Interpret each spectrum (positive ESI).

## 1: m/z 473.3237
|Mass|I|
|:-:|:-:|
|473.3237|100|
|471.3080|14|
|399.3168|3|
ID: The ion is C27H46NaO5+. This scan alone may not settle the call. tR 6.2 min.

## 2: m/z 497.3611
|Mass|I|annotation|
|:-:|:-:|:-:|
|497.3608|100|precursor|
|457.3656|4||
|440.3713|4||
|439.3651|6||
|421.3500|4|C30H45O+ (loss of H5NaO3)|
|400.3310|4||
|271.2084|4|C19H27O+|
|263.2013|6|C17H27O2+|
|245.1871|5||
|215.1795|7|C16H23+|
|203.1803|5|C15H23+|
|201.1664|6||
|175.1502|7||
|163.1499|8|C12H19+|
|161.1345|4||
|149.1295|4||
|147.1135|6||
|135.1171|14|C10H15+|
|133.0987|7||
|119.0872|4||
|107.0859|4|C8H11+|
|95.0852|5|C7H11+|
ID: Ion formula probably C30H50NaO4+. This scan alone may not settle the call. Confidence 0.74. tR 6.6 min.

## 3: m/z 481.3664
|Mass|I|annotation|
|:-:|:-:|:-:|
|481.3645|100|precursor|
|441.3746|15||
|423.3632|35||
|247.2078|15|C17H27O+|
|229.1949|17||
|221.1885|12|C13H26NaO+|
|217.1944|11||
|215.1804|22|C16H23+|
|203.1794|20|C15H23+|
|201.1647|13|C15H21+|
|189.1631|16||
|177.1648|15|C13H21+|
|175.1481|11|C13H19+|
|165.0922|17|C10H13O2+|
|163.1483|32|C12H19+|
|161.1333|21|C12H17+|
|149.1335|21|C11H17+|
|135.1177|16|C10H15+|
|121.1013|12|C9H13+|
|119.0865|11|C9H11+|
|109.1025|16|C8H13+|
|95.0863|17|C7H11+|
ID: Likely formula C30H50O3 ([M+Na]+, ion C30H50NaO3+). Confidence 0.86. tR 7.4 min.

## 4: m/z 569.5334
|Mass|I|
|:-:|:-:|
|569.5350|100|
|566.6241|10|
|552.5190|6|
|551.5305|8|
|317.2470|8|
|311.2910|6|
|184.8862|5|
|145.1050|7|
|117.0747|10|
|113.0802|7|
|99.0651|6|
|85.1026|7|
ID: Likely inorganic or metal-containing ion. This scan alone may not settle the call. Confidence 0.78. tR 8.5 min.

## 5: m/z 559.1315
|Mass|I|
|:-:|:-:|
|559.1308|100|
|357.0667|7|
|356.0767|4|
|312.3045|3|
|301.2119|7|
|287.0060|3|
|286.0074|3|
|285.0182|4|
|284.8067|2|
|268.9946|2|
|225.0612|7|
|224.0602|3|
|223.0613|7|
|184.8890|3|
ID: Likely siloxane background ion. This scan alone may not settle the call. Confidence 0.93. tR 8.5 min.

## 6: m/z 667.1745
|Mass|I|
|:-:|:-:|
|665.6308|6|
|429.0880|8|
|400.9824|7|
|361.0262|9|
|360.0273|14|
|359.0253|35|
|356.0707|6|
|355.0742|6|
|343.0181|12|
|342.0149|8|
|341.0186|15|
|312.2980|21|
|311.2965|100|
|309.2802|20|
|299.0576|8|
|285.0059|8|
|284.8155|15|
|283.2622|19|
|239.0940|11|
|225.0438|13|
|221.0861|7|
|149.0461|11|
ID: Likely siloxane background ion. This scan alone may not settle the call. Confidence 0.93. tR 9.6 min.

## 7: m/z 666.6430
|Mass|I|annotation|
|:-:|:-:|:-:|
|666.6443|24|precursor|
|495.2592|6||
|441.2928|7||
|361.0294|9||
|356.0717|6||
|341.0092|7||
|312.2975|18||
|311.2953|100|C20H39O2+|
|309.2817|10|C20H37O2+|
|284.8135|13||
|283.2645|11|C18H35O2+|
|225.0430|5||
|162.9059|6||
ID: Ion formula probably C42H84NO4+. Confidence 0.64. tR 9.6 min.
Ranked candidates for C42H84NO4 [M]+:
- dimethylbis[2-(octadecanoyloxy)ethyl]azanium, CCCCCCCCCCCCCCCCCC(=O)OCC[N+](C)(C)CCOC(=O)CCCCCCCCCCCCCCCCC 0.30
- something else 0.70

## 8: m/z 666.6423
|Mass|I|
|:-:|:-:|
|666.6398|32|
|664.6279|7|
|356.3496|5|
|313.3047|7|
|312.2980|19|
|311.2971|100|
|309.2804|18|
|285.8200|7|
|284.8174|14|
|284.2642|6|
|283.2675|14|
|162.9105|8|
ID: Likely siloxane background ion. This scan alone may not settle the call. Confidence 0.93. tR 9.7 min.

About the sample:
Source: Acinonyx jubatus
MS platform: maXis
Treatment: beef-only diet
Extract: 50% methanol
Material: feces
Method: C18 UHPLC, maXis Q-TOF, positive mode
Project: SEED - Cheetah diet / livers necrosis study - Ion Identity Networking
